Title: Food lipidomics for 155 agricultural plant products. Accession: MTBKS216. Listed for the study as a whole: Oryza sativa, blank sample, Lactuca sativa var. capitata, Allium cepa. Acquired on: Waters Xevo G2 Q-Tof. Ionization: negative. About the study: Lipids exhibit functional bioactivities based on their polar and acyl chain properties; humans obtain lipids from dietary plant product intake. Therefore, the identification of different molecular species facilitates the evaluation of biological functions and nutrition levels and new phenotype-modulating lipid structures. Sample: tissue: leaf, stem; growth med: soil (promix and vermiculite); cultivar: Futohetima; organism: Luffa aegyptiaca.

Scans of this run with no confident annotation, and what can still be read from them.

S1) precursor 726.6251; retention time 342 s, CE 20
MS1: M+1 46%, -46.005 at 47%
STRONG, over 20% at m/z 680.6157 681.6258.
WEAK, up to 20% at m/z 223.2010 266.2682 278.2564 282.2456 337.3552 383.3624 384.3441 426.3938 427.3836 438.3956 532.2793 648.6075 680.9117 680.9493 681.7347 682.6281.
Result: Composition C43H84NO7-; not identified further. A better scan would help confirm this.

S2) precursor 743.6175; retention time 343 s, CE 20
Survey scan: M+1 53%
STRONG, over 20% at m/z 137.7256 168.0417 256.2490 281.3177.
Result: Best ion formula, uncertain: C47H83O6-. A better scan would help confirm this. Some main peaks are unassigned, so the spectrum may be mixed.

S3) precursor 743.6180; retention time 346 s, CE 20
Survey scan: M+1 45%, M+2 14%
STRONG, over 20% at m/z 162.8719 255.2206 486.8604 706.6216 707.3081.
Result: Best ion formula, uncertain: C47H83O6-. A better scan would help confirm this. Some main peaks are unassigned, so the spectrum may be mixed.

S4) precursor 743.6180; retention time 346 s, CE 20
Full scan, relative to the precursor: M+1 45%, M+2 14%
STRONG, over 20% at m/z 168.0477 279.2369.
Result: Best ion formula, uncertain: C47H83O6-. A better scan would help confirm this. Some main peaks are unassigned, so the spectrum may be mixed.

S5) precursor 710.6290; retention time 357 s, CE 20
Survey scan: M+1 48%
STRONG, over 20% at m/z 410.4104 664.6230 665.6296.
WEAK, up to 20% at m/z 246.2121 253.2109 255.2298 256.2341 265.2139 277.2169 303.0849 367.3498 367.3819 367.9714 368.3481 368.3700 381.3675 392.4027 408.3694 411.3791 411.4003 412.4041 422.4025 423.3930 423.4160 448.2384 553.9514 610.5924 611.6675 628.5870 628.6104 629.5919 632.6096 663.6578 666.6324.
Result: Composition C43H84NO6-; not identified further. Class: Sphingolipids. A better scan would help confirm this.
Fragment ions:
  422.4025 C27H52NO2-
  664.6230 C42H82NO4- loss of CH2O2

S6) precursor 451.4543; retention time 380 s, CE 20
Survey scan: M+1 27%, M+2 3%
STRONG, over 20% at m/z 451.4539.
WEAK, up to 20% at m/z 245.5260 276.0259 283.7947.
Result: Best ion formula, uncertain: C30H59O2-. A better scan would help confirm this.

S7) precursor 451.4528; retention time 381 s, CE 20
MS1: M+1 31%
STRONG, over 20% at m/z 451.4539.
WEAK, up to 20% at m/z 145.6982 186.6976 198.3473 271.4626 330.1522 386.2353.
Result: Best ion formula, uncertain: C30H59O2-. A better scan would help confirm this.

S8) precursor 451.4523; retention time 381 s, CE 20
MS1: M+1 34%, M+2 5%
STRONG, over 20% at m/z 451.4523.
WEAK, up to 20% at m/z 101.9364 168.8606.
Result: Best ion formula, uncertain: C30H59O2-. A better scan would help confirm this.

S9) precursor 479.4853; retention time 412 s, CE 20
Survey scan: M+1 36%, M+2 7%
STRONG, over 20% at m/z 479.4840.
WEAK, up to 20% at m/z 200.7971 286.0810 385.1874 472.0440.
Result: Best ion formula, uncertain: C32H63O2-.

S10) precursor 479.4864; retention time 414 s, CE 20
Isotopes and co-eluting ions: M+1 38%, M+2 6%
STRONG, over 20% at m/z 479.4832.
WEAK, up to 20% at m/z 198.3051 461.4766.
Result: Composition C32H63O2-; not identified further. A better scan would help confirm this.
